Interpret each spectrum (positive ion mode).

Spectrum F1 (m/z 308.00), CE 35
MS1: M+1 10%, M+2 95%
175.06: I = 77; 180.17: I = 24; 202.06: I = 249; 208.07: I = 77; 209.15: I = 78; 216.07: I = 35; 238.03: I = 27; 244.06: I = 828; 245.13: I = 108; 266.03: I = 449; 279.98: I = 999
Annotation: Likely inorganic or metal-containing ion. A better scan would help confirm this. It comes off at 56.7 min.

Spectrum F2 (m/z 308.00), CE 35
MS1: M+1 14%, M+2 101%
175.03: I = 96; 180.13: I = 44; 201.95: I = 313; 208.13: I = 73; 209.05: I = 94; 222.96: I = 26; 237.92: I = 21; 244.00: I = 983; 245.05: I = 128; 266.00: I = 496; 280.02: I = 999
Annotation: Likely inorganic or metal-containing ion. A better scan would help confirm this. It comes off at 56.7 min.

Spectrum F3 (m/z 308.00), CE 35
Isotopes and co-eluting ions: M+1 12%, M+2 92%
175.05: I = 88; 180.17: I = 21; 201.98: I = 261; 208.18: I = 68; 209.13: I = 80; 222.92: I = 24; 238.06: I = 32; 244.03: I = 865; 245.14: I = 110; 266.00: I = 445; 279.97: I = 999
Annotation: Likely inorganic or metal-containing ion. A better scan would help confirm this. It comes off at 56.7 min.

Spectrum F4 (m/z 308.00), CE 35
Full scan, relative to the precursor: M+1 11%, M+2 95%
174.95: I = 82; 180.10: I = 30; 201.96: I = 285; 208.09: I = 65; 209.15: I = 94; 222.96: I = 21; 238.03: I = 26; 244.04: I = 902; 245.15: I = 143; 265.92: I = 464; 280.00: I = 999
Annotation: Likely inorganic or metal-containing ion. A better scan would help confirm this. It comes off at 56.7 min.

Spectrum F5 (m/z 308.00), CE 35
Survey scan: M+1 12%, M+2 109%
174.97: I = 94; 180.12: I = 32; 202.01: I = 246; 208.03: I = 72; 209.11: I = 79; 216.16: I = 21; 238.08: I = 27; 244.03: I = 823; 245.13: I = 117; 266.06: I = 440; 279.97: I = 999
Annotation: Likely inorganic or metal-containing ion. A better scan would help confirm this. It comes off at 56.8 min.

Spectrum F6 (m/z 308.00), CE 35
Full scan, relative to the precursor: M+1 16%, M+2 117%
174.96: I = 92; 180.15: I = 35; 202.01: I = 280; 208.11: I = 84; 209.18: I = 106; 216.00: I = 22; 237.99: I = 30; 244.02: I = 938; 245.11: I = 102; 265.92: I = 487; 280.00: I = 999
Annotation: Likely inorganic or metal-containing ion. A better scan would help confirm this. It comes off at 56.8 min.

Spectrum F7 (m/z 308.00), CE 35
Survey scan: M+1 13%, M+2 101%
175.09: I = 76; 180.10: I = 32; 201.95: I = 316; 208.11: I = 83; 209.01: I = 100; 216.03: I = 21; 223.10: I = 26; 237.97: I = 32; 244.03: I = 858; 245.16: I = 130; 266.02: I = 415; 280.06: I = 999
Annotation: Likely inorganic or metal-containing ion. A better scan would help confirm this. It comes off at 56.8 min.

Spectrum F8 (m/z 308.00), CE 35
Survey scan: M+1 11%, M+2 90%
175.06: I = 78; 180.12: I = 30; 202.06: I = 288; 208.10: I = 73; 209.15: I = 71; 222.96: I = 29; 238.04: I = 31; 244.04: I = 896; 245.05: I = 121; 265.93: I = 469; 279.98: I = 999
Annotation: Likely inorganic or metal-containing ion. A better scan would help confirm this. It comes off at 56.9 min.

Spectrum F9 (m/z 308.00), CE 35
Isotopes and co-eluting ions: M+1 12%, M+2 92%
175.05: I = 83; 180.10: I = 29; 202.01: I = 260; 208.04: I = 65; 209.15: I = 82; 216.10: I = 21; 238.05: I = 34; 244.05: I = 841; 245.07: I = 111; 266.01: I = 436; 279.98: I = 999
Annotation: Likely inorganic or metal-containing ion. A better scan would help confirm this. It comes off at 56.9 min.

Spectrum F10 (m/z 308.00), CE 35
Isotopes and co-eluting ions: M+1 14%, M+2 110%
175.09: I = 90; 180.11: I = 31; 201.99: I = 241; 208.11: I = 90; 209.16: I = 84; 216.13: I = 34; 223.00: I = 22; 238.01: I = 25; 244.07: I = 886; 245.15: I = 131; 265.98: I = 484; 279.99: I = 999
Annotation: Likely inorganic or metal-containing ion. It comes off at 56.9 min.

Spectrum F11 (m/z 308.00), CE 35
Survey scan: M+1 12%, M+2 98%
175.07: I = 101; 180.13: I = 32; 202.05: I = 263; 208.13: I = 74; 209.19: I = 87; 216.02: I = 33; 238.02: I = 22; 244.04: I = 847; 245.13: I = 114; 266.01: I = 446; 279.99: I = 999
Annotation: Likely inorganic or metal-containing ion. A better scan would help confirm this. It comes off at 56.9 min.

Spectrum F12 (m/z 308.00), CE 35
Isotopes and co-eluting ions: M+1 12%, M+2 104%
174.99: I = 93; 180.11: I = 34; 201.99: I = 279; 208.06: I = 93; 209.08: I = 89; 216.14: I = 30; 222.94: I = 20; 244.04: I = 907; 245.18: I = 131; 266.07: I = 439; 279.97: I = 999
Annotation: Likely inorganic or metal-containing ion. A better scan would help confirm this. It comes off at 57.0 min.

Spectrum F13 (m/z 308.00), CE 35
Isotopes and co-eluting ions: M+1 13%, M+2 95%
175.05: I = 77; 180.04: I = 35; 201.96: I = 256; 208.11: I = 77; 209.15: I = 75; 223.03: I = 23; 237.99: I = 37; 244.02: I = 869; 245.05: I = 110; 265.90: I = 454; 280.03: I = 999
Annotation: Likely inorganic or metal-containing ion. A better scan would help confirm this. It comes off at 57.0 min.

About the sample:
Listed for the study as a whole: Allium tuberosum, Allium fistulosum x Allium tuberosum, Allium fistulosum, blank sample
MS platform: LTQ-FT (Thermo Fisher Scientific)
This injection: tissue: leaf; cultivar: Nakamidori; organism: Allium fistulosum x Allium tuberosum
Project: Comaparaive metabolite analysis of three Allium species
